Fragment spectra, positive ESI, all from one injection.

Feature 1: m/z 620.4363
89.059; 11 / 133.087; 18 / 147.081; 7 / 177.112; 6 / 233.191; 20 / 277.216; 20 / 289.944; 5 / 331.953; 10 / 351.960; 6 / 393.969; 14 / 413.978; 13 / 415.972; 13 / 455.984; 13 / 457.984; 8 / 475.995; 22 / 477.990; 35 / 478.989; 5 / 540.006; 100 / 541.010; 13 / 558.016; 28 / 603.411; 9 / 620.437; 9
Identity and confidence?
The ion is C32H62NO10+. A better scan would help confirm this. Much of the strong signal is not assigned to this ion. RT 6.8 min.

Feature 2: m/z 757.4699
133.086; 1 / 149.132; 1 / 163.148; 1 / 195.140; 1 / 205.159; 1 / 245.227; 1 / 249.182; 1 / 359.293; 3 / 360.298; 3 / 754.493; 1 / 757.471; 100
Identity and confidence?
Best ion formula, uncertain: C38H70NaO13+. This ion alone may not settle the call. (p = 0.76). RT 6.8 min.
Fragment ions: 133.086 = C6H13O3+; 149.132 = C11H17+; 163.148 = C12H19+; 205.159 = C14H21O+; 245.227 = C18H29+; 249.182 = C14H26NaO2+; 757.471 = precursor

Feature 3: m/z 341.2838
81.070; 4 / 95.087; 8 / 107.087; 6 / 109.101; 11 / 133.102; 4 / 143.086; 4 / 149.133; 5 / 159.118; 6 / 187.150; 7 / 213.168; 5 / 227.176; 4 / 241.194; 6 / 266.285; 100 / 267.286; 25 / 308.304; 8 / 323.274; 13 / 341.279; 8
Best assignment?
Best ion formula, uncertain: C24H37O+. A better scan would help confirm this. Much of the strong signal is not assigned to this ion. RT 6.8 min.

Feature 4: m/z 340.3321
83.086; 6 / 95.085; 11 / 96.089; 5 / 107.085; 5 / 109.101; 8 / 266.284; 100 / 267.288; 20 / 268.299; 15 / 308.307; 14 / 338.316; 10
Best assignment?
Formula candidates: C20H42N3O+ 0.45. Neutral losses: CH4O to 308.307. Low-mass fragments fit 109.101 C8H13+, 107.085 C8H11+, 95.085 C7H11+, 83.086 C6H11+. RT 6.8 min.

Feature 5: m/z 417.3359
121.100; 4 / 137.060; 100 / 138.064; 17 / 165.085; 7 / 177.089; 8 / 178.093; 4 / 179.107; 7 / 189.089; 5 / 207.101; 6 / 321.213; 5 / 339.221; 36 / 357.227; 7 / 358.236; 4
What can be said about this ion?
Likely formula C27H44O3 ([M+H]+, ion C27H45O3+). (p = 0.73). RT 7.1 min.
Chance of each structure for C27H44O3 [M+H]+: 0.19 CCCCCCCCC=CCCCCCCCC(=O)CCc1ccc(O)c(OC)c1 (in silico); 0.81 none of these
Fragment ions: 137.060 = C8H9O2+; 179.107 = C11H15O2+; 207.101 = C12H15O3+

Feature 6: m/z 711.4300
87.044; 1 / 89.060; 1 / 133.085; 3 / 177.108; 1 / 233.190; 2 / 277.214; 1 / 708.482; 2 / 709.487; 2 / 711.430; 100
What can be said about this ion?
Best ion formula, uncertain: C36H64NaO12+. This ion alone may not settle the call. (p = 0.62). RT 7.1 min.
Fragment ions: 87.044 = C4H7O2+; 89.060 = C4H9O2+; 133.085 = C6H13O3+; 233.190 = C16H25O+; 277.214 = C16H30NaO2+; 711.430 = precursor

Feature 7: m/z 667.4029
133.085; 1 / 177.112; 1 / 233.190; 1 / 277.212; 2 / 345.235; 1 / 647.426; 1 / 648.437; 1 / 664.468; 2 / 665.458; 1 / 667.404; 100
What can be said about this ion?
The ion is C34H60NaO11+. This ion alone may not settle the call. RT 7.1 min.

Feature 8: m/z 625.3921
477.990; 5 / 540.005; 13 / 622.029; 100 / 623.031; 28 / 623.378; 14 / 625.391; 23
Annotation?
The ion is C32H58NaO10+. This ion alone may not settle the call. Much of the strong signal is not assigned to this ion. RT 7.1 min.

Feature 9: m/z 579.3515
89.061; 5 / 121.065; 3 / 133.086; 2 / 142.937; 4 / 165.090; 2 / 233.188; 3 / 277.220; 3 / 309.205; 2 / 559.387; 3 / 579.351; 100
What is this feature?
The ion is C30H52NaO9+. This ion alone may not settle the call. RT 7.2 min.

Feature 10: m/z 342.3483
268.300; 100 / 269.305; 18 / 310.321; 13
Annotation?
Formula candidates: C20H44N3O+ 0.28. Neutral losses: CH4O to 310.321. RT 7.3 min.

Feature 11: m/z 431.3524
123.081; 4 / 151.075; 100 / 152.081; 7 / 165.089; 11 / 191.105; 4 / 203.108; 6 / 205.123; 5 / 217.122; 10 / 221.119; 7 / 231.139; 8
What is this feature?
Likely formula C28H46O3 ([M+H]+, ion C28H47O3+). Likely class: Prenol lipids. A better scan would help confirm this. (p = 0.79). RT 7.3 min.
Chance of each structure for C28H46O3 [M+H]+: 0.07 Cc1c(O)cc2c(c1C)OC(C)(C(=O)CCC(C)CCCC(C)CCCC(C)C)CC2 (in silico); 0.04 Cc1c(O)cc2c(c1C)OC(C)(CCCC(C)CCCC(C)CCCC(C)C)CC2=O; 0.89 none of these
Fragment ions: 123.081 = C8H11O+; 151.075 = C9H11O2+; 205.123 = C13H17O2+; 217.122 = C14H17O2+; 231.139 = C15H19O2+

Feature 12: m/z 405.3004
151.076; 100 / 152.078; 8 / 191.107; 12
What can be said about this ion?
[M+H]+ of C25H40O4; probably 11'-Carboxy-gamma-chromanol, Cc1c(O)cc2c(c1C)OC(C)(CCCC(C)CCCC(C)CCC(=O)O)CC2 or a near isomer. Likely class: Prenol lipids. (p = 0.71). RT 7.4 min.
Chance of each structure for C25H40O4 [M+H]+: 0.71 11'-Carboxy-gamma-chromanol, Cc1c(O)cc2c(c1C)OC(C)(CCCC(C)CCCC(C)CCC(=O)O)CC2; 0.29 none of these
Fragment ions: 151.076 = C9H11O2+; 191.107 = C12H15O2+

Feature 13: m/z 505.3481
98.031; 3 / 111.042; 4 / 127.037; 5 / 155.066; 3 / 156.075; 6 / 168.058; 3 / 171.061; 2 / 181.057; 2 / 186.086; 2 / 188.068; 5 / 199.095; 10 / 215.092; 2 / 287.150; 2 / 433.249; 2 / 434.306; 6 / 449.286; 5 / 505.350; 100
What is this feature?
Best ion formula, uncertain: C28H50NaO6+. (p = 0.74). RT 7.6 min.
Fragment ions: 111.042 = C4H8NaO2+; 127.037 = C4H8NaO3+; 168.058 = C12H8O+•; 199.095 = C8H16NaO4+; 215.092 = C10H15O5+; 287.150 = C14H23O6+; 449.286 = C24H42NaO6+ loss of C4H8; 505.350 = precursor

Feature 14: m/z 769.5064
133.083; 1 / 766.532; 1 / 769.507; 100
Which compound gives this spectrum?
Best ion formula, uncertain: C40H74NaO12+. This ion alone may not settle the call. RT 7.7 min.

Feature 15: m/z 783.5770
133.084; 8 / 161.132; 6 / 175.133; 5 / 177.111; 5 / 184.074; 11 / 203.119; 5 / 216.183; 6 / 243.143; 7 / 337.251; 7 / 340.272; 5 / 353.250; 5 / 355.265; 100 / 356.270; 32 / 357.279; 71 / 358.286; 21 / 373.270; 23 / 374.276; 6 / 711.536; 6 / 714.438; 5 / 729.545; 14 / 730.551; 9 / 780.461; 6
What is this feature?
Tentatively CC(CCC(=O)O)C1CCC2C3C(O)CC4CC(OC(=O)CCC(C)C5CCC6C7C(O)CC8CC(O)CCC8(C)C7CC(O)C56C)CCC4(C)C3CCC12C or a related isomer (C48H78O8, [M+H]+). (p = 0.51). RT 8.0 min.
Chance of each structure for C48H78O8 [M+H]+: 0.40 CC(CCC(=O)O)C1CCC2C3C(O)CC4CC(OC(=O)CCC(C)C5CCC6C7C(O)CC8CC(O)CCC8(C)C7CC(O)C56C)CCC4(C)C3CCC12C; 0.12 CC(CCC(=O)OC1CCC2(C)C(C1)CC(O)C1C2CC(O)C2(C)C(C(C)CCC(=O)O)CCC12)C1CCC2C3CCC4CC(O)CCC4(C)C3CC(O)C12C; 0.07 CC(CCC(=O)OC1CCC2(C)C(C1)CC(O)C1C2CC(O)C2(C)C(C(C)CCC(=O)O)CCC12)C1CCC2C3C(O)CC4CC(O)CCC4(C)C3CCC12C; 0.41 none of these
Fragment ions: 161.132 = C12H17+; 175.133 = C9H19O3+; 184.074 = C9H12O4+•; 337.251 = C24H33O+; 353.250 = C24H33O2+; 355.265 = C24H35O2+; 357.279 = C24H37O2+; 358.286 = C24H38O2+•; 711.536 = C48H71O4+ loss of H8O4; 729.545 = C48H73O5+ loss of 3 H2O

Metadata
Organism: Homo sapiens
Acquired on: maXis
Preparation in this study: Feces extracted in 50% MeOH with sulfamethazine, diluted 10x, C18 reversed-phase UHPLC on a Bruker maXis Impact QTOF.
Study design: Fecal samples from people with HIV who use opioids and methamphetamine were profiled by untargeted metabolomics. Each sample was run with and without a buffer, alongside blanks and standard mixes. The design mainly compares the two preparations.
Extract: 50% methanol
Material: feces
Clinical group: HIV infection with opioid and methamphetamine addiction
Method: C18 RP-UHPLC, Bruker maXis Impact
Treatment: no buffer
Study: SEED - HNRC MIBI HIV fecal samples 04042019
